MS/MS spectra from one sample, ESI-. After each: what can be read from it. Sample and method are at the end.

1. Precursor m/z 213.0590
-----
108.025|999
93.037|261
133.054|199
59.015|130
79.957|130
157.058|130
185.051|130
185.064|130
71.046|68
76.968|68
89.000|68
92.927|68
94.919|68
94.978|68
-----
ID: Low-mass fragments fit 59.015 C2H3O2-. Tentative formulas, best first: C10H13O3S- (score 0.43, explains 41%). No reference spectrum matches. The spectrum may be mixed. RT = 0.1 min

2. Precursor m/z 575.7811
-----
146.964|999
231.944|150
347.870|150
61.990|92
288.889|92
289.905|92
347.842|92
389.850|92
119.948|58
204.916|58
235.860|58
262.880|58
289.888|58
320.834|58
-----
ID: Likely inorganic or metal-containing ion. (p = 0.65). RT = 0.2 min

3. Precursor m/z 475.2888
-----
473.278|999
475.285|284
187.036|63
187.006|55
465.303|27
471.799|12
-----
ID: Ion formula probably C28H42O4P-. What was isolated is the M+2 isotope of that ion. (p = 0.61) The spectrum may be mixed. RT = 0.4 min

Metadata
Organism: Homo sapiens
Instrument: ABI Sciex 6600 TripleTOF
This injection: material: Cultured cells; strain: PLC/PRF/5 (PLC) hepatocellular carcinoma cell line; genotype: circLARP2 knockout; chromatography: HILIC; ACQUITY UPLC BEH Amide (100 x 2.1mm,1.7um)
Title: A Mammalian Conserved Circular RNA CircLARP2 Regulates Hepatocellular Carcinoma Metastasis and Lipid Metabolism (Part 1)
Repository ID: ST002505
